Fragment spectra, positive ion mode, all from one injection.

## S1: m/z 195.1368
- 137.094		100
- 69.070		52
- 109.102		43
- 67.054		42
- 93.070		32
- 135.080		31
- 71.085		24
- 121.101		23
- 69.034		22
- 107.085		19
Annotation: Low-mass fragments fit 135.080 C9H11O+, 121.101 C9H13+, 107.085 C8H11+, 93.070 C7H9+, 71.085 C5H11+, 69.070 C5H9+, 69.034 C4H5O+, 67.054 C5H7+. No formula scored well. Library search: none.

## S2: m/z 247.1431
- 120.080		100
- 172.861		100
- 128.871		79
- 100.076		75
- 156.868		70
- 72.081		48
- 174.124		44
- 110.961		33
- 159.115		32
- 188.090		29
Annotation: Low-mass fragments fit 120.080 C8H10N+, 100.076 C5H10NO+, 72.081 C4H10N+. No formula scored well. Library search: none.

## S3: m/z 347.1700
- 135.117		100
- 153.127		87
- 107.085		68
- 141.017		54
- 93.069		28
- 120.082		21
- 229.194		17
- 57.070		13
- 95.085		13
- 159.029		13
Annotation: Formula candidates: C16H27O8+ (score 0.52, explains 58%). Top candidate: [M+H]+ of C16H26O8. If C16H27O8+: assigned ions: 159.029 C6H7O5+, 153.127 C10H17O+, 141.017 C6H5O4+, 135.117 C10H15+, 107.085 C8H11+, 95.085 C7H11+, 93.069 C7H9+, 57.070 C4H9+. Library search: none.

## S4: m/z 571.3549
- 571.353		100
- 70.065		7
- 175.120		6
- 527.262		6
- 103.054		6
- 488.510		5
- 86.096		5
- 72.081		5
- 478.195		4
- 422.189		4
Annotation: Low-mass fragments fit 103.054 C8H7+, 86.096 C5H12N+, 72.081 C4H10N+, 70.065 C4H8N+. No formula scored well. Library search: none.

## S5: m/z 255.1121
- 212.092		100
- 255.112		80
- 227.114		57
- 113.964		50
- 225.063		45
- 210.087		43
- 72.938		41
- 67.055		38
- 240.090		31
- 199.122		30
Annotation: Ion C15H15N2O2+, likely [M+H]+ of C15H14N2O2; structure open. Much of the strong signal is not assigned to this ion.

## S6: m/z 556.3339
- 328.221		100 C16H30N3O4+
- 197.126		42 C8H15N5O+•
- 70.065		22 C4H8N+
- 169.130		22
- 443.248		10 C20H35N4O7+ (C6H11NO lost)
- 86.096		10 C5H12N+
- 312.151		8 C9H22N5O7+
- 329.223		8
- 425.239		7 C20H33N4O6+ (C6H13NO2 lost)
- 389.144		6
Annotation: Ion C26H46N5O8+, likely [M+H]+ of C26H45N5O8; structure open. Confidence 0.83.
Ranked candidates for C26H45N5O8 [M+H]+: 0.11 CC(C)CC(NC(=O)C(NC(=O)C1CCCN1C(=O)C(CCC(=O)O)NC(=O)C(N)C(C)C)C(C)C)C(=O)O (in silico); 0.05 CCC(C)C(NC(=O)C1CCCN1C(=O)C(N)C(C)C)C(=O)NC(CC(C)C)C(=O)NC(CC(=O)O)C(=O)O; 0.84 none of these

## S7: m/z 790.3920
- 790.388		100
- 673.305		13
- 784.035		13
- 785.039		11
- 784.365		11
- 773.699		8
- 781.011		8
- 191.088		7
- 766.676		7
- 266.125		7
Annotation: No formula scored well. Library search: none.

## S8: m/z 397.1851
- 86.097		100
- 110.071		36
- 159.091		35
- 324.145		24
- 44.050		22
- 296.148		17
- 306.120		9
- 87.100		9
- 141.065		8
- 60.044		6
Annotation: Low-mass fragments fit 159.091 C10H11N2+, 141.065 C6H9N2O2+, 86.097 C5H12N+, 60.044 C2H6NO+, 44.050 C2H6N+. No formula scored well. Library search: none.

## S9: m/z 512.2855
- 399.204		100
- 70.065		75 C4H8N+
- 302.150		75 C16H20N3O3+
- 183.148		73 C10H19N2O+
- 211.144		71 C11H19N2O2+
- 512.285		48 C27H38N5O5+ precursor
- 400.203		33
- 86.096		30 C5H12N+
- 98.060		27 C5H8NO+
- 337.073		20
Annotation: Ion C27H38N5O5+, likely [M+H]+ of C27H37N5O5; structure open. Confidence 0.79.
Ranked candidates for C27H37N5O5 [M+H]+: 0.05 CCC(C)C(N)C(=O)N1CCCC1C(=O)N1CCCC1C(=O)NC(Cc1c[nH]c2ccccc12)C(=O)O (in silico); 0.05 CC(C)CC(N)C(=O)N1CCCC1C(=O)N1CCCC1C(=O)NC(Cc1c[nH]c2ccccc12)C(=O)O (in silico); 0.90 none of these

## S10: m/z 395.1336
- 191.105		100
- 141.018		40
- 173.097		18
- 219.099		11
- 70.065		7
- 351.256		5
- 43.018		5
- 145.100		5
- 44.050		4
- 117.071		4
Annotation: Low-mass fragments fit 70.065 C4H8N+, 43.018 C2H3O+. No formula scored well. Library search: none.

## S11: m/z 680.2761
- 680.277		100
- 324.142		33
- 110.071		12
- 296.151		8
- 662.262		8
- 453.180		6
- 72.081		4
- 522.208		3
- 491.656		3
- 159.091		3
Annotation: Low-mass fragments fit 159.091 C10H11N2+, 110.071 C5H8N3+. No formula scored well. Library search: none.

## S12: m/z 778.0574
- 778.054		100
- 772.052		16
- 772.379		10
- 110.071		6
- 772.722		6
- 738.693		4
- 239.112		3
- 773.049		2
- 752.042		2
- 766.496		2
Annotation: Low-mass fragments fit 110.071 C5H8N3+. No formula scored well. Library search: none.

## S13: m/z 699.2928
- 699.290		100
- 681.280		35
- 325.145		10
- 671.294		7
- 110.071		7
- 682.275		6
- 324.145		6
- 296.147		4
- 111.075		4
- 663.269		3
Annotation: Neutral losses: H2O to 681.280. Low-mass fragments fit 110.071 C5H8N3+. No formula scored well. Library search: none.

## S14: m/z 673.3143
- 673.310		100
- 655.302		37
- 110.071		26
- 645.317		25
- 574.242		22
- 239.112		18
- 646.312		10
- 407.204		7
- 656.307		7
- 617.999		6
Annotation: Neutral losses: H2O to 655.302, CO to 645.317. Low-mass fragments fit 110.071 C5H8N3+. No formula scored well. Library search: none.

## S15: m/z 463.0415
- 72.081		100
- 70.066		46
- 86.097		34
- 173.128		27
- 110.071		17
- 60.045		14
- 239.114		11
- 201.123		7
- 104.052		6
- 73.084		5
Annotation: Low-mass fragments fit 110.071 C5H8N3+, 86.097 C5H12N+, 60.045 C2H6NO+. No formula scored well. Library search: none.

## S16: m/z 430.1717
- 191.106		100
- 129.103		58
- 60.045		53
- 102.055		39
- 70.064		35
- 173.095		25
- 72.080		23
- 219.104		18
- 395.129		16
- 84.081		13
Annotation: Low-mass fragments fit 129.103 C6H13N2O+, 102.055 C4H8NO2+, 84.081 C5H10N+, 72.080 C4H10N+, 70.064 C4H8N+, 60.045 C2H6NO+. No formula scored well. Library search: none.

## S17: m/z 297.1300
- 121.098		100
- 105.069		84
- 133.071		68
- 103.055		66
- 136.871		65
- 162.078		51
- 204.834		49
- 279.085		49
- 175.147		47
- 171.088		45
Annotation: Neutral losses: C6H8O6 to 121.098. Low-mass fragments fit 105.069 C8H9+. No formula scored well. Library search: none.

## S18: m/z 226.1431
- 135.043		100
- 107.050		69 C7H7O+ (C5H13NO2 lost)
- 86.023		42 C3H4NO2+ (C9H16O lost)
- 57.070		41 C4H9+ (C8H11NO3 lost)
- 81.069		19 C6H9+ (C6H11NO3 lost)
- 142.085		18 C7H12NO2+ (C5H8O lost)
- 72.081		16 C4H10N+ (C8H10O3 lost)
- 79.054		16 C6H7+ (C6H13NO3 lost)
- 226.142		15 C12H20NO3+ precursor
- 77.037		12 C6H5+ (C6H15NO3 lost)
Annotation: Best ion formula, uncertain: C12H20NO3+. Confidence 0.82.

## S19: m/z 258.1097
- 104.107		100 C5H14NO+ (C3H7O5P lost)
- 86.097		19 C5H12N+ (C3H9O6P lost)
- 125.000		16 C2H6O4P+ (C6H15NO2 lost)
- 184.071		10
- 60.082		9 C3H10N+ (C5H11O6P lost)
- 166.062		8 C5H13NO3P+ (C3H8O3 lost)
- 98.985		7 H4O4P+ (C8H17NO2 lost)
- 45.033		5 C2H5O+
- 57.070		5 C4H9+
- 71.085		5 C5H11+ (C3H10NO6P lost)
Annotation: Best ion formula, uncertain: C8H21NO6P+. The call may need more than this one scan. Confidence 0.76.

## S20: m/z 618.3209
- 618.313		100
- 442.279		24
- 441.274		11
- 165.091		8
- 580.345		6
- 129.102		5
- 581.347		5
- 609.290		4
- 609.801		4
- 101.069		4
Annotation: Low-mass fragments fit 165.091 C10H13O2+, 129.102 C6H13N2O+. No formula scored well. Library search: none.

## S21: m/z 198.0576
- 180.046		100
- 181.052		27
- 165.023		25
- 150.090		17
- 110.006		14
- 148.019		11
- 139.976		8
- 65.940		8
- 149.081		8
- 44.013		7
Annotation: Best ion formula, uncertain: C9H12NO2S+. The call may need more than this one scan.

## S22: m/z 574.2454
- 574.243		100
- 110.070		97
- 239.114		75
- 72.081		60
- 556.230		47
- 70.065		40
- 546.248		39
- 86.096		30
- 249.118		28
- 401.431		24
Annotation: Low-mass fragments fit 86.096 C5H12N+, 72.081 C4H10N+, 70.065 C4H8N+. No formula scored well. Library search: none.

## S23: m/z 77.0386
- 51.023		100 C4H3+ (C2H2 lost)
- 49.007		10 C4H+ (C2H4 lost)
- 77.041		8
Annotation: Ion formula C6H5+; adduct and structure open. Possibly formed in the source. Confidence 0.98.

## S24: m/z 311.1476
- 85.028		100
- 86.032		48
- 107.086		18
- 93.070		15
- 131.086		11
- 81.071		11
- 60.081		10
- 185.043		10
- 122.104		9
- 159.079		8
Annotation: Neutral losses: C6H12O6 to 131.086. Low-mass fragments fit 131.086 C10H11+, 107.086 C8H11+, 93.070 C7H9+, 85.028 C4H5O2+, 60.081 C3H10N+. No formula scored well. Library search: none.

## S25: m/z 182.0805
- 136.075		100 C8H10NO+ (CH2O2 lost)
- 91.053		30 C7H7+ (C2H5NO3 lost)
- 108.078		17
- 95.073		12
- 94.063		12
- 55.054		10 C4H7+ (C5H5NO3 lost)
- 77.039		10 C6H5+ (C3H7NO3 lost)
- 122.059		9 C7H8NO+ (C2H4O2 lost)
- 96.936		9
- 93.972		8
Annotation: Ion C9H12NO3+, likely [M+H]+ of C9H11NO3; structure open. Confidence 0.84.
Ranked candidates for C9H11NO3 [M+H]+: 0.26 3-Hydroxyphenylalanine, NC(Cc1cccc(O)c1)C(=O)O; 0.03 3-oxo-1,2,3a,4,7,7a-hexahydroisoindole-1-carboxylic acid, O=C1NC(C(=O)O)C2CC=CCC12; 0.71 none of these

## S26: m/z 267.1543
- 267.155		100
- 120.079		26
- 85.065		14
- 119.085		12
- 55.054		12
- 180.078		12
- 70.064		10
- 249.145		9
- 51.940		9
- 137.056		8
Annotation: Low-mass fragments fit 85.065 C5H9O+, 55.054 C4H7+. No formula scored well. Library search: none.

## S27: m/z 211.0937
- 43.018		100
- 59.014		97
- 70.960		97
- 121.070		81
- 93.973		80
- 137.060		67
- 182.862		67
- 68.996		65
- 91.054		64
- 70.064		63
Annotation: Low-mass fragments fit 137.060 C8H9O2+, 43.018 C2H3O+. No formula scored well. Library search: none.

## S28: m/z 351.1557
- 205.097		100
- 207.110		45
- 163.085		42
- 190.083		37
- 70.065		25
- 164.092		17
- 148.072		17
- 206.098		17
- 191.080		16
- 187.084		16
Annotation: Neutral losses: C6H10O4 to 205.097. Low-mass fragments fit 70.065 C4H8N+. No formula scored well. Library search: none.

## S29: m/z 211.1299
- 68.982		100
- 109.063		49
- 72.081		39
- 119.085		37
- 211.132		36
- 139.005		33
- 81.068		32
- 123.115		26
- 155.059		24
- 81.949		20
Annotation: Low-mass fragments fit 72.081 C4H10N+. No formula scored well. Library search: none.

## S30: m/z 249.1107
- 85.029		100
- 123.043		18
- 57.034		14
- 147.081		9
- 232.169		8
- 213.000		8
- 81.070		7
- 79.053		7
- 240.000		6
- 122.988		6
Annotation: Low-mass fragments fit 81.070 C6H9+, 57.034 C3H5O+. No formula scored well. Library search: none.

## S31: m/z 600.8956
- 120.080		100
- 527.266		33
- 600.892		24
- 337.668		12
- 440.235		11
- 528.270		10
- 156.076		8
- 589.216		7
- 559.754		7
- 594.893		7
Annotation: Low-mass fragments fit 156.076 C6H10N3O2+, 120.080 C8H10N+. No formula scored well. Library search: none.

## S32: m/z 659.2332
- 341.110		100 C16H18N2NaO5+
- 323.099		14
- 342.112		10
Annotation: Best ion formula, uncertain: C32H36N4NaO10+. Confidence 0.54.

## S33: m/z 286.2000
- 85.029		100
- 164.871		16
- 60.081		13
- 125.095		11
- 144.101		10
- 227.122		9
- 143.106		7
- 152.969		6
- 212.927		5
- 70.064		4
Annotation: Low-mass fragments fit 85.029 C4H5O2+, 60.081 C3H10N+. Formula candidates: C15H28NO4+ (score 0.23, explains 39%). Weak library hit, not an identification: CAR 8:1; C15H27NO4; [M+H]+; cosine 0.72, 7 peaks.

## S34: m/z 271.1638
- 130.049		100 C5H8NO3+ (C8H15NO lost)
- 84.044		57 C4H6NO+ (C9H17NO3 lost)
- 55.054		35 C4H7+
- 129.068		20
- 147.073		19
- 125.096		17 C8H13O+ (C5H10N2O3 lost)
- 83.059		13 C4H7N2+ (C9H16O4 lost)
- 230.072		12
- 147.043		11
- 123.046		11
Annotation: Tentatively the lipid FA 8:1 amide of glutamine (C13H22N2O4, [M+H]+). Confidence 0.68.

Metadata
Organism: Homo sapiens
Acquired on: 6545 Q-TOF LC/MS
Data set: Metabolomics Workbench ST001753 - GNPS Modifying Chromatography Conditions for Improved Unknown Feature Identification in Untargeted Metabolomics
Tags: GNPS
